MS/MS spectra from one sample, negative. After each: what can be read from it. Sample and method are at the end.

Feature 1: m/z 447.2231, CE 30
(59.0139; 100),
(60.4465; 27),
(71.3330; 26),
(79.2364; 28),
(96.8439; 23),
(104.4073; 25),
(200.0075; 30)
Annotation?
Composition C21H35O10-; not identified further. This scan alone may not settle the call. Some main peaks are unassigned, so the spectrum may be mixed. The spectrum may be mixed. tR 1141 s.

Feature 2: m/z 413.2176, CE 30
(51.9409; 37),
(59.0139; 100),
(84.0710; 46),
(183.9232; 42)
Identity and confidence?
Ion formula probably C21H33O8-. This scan alone may not settle the call. Some main peaks are unassigned, so the spectrum may be mixed. The spectrum may be mixed. tR 1139 s.

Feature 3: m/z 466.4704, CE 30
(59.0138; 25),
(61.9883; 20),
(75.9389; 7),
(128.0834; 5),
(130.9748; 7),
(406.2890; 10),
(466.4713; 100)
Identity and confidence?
Not annotated. tR 1133 s.

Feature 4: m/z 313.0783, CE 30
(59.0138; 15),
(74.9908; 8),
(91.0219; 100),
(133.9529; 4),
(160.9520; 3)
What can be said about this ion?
Tentative formulas, best first: C11H21O6S2- (score 0.20, explains 75%). The spectrum may be mixed. tR 1139 s.

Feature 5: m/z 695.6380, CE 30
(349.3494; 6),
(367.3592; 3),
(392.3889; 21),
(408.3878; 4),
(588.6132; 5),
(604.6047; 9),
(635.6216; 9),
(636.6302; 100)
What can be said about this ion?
Likely the lipid Cer 41:1;O2 (C41H81NO3, [M+CH3COO]-). The selected precursor is its M+1 isotope peak. The spectrum may be mixed. tR 1135 s.

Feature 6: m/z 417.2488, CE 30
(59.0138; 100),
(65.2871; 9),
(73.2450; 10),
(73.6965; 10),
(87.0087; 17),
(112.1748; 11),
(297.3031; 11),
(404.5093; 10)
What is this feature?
Ion formula probably C21H37O8-. The spectrum may be mixed. tR 1138 s.
Assigned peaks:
  m/z 87.0087 C3H3O3-
  m/z 59.0138 C2H3O2-

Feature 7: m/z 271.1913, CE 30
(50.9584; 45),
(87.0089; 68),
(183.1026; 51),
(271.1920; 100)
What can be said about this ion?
Ion formula probably C15H27O4-. The spectrum may be mixed. tR 1135 s.
Assigned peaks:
  m/z 271.1920 precursor
  m/z 183.1026 C10H15O3-
  m/z 87.0089 C3H3O3-

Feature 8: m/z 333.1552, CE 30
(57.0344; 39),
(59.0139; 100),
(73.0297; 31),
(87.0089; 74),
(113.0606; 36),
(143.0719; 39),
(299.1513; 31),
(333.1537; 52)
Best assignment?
Ion formula probably C15H25O8-. tR 1141 s.
Assigned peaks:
  m/z 333.1537 precursor
  m/z 143.0719 C7H11O3-
  m/z 113.0606 C6H9O2-
  m/z 87.0089 C3H3O3-
  m/z 73.0297 C3H5O2-
  m/z 59.0139 C2H3O2-
  m/z 57.0344 C3H5O-

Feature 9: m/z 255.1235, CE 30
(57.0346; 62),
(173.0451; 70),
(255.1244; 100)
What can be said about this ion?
Composition C13H19O5-; not identified further. This scan alone may not settle the call. The spectrum may be mixed. tR 1133 s.
Assigned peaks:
  m/z 255.1244 precursor
  m/z 173.0451 C7H9O5-
  m/z 57.0346 C3H5O-

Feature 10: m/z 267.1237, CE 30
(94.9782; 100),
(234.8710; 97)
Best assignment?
Ion formula probably C14H19O5-. This ion alone may not settle the call. The spectrum may be mixed. tR 1142 s.

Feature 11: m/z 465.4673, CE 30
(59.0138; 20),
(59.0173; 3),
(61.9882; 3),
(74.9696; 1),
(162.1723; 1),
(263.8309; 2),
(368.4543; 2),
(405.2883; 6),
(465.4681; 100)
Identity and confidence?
Unknown. tR 1132 s.

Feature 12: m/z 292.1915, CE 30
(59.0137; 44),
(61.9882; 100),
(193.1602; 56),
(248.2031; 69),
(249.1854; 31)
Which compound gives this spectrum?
Ion formula probably C17H26NO3-. This scan alone may not settle the call. tR 1137 s.
Assigned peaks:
  m/z 249.1854 C16H25O2-
  m/z 193.1602 C13H21O-
  m/z 59.0137 C2H3O2-

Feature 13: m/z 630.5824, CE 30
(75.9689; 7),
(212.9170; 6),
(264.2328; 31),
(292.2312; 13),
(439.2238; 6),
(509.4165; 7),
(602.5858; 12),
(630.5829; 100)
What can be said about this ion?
Ion formula probably C41H76NO3-. This scan alone may not settle the call. tR 1144 s.

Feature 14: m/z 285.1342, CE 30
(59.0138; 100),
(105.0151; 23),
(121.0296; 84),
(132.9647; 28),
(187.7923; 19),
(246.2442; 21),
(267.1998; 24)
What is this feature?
Ion formula probably C14H21O6-. This scan alone may not settle the call. The spectrum may be mixed. tR 1144 s.
Assigned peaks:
  m/z 121.0296 C7H5O2-
  m/z 59.0138 C2H3O2-

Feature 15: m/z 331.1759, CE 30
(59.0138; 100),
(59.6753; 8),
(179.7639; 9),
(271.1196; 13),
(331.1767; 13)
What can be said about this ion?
Composition C16H27O7-; not identified further. This scan alone may not settle the call. The spectrum may be mixed. tR 1143 s.
Assigned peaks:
  m/z 331.1767 precursor
  m/z 271.1196 C13H19O6-
  m/z 59.0138 C2H3O2-

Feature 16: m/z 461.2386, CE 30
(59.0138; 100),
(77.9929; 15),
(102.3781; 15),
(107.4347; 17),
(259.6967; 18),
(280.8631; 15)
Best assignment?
Ion formula probably C22H37O10-. The spectrum may be mixed. tR 1137 s.
Assigned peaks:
  m/z 59.0138 C2H3O2-

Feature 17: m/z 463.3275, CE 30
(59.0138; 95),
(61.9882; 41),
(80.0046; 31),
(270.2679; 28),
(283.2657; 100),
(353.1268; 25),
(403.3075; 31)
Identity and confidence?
Composition C24H47O8-; not identified further. This ion alone may not settle the call. The spectrum may be mixed. tR 1137 s.

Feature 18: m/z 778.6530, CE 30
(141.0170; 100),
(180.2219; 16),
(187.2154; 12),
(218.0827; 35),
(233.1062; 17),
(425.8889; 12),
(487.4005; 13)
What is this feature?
Ion formula probably C45H89NNaO7-. This ion alone may not settle the call. tR 1146 s.
Assigned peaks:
  m/z 487.4005 C28H55O6-
  m/z 141.0170 C4H6NaO4-

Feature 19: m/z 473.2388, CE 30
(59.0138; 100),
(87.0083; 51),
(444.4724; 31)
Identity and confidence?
Ion formula probably C23H37O10-. This ion alone may not settle the call. The spectrum may be mixed. tR 1135 s.
Assigned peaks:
  m/z 87.0083 C3H3O3-
  m/z 59.0138 C2H3O2-

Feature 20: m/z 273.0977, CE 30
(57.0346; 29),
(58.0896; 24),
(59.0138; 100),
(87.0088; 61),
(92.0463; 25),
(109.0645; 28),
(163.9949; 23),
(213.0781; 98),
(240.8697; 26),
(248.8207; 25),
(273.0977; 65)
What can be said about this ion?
Composition C12H17O7-; not identified further. This scan alone may not settle the call. The spectrum may be mixed. tR 1135 s.

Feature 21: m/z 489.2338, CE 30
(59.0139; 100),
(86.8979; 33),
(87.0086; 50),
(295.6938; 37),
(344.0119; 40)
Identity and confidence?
Ion formula probably C23H37O11-. This ion alone may not settle the call. The spectrum may be mixed. tR 1143 s.
Assigned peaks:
  m/z 87.0086 C3H3O3-
  m/z 59.0139 C2H3O2-

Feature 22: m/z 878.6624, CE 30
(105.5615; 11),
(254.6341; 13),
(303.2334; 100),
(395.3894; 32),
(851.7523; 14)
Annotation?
Ion formula probably C51H93NO8P-. tR 1135 s.
Assigned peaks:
  m/z 395.3894 C26H51O2-
  m/z 303.2334 C20H31O2-

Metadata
Source: Caenorhabditis elegans
Mass spectrometer: Thermo Orbitrap ID-X Tribrid
Study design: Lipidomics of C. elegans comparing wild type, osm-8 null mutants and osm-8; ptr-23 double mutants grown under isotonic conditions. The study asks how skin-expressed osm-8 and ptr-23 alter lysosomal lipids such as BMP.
This injection: genotype: wild type; method: negative mode lipidomics, C18; time: day 1 adult; medium: NGM plates with OP50, 51 mM NaCl; material: whole worms (day 1 adults)
Data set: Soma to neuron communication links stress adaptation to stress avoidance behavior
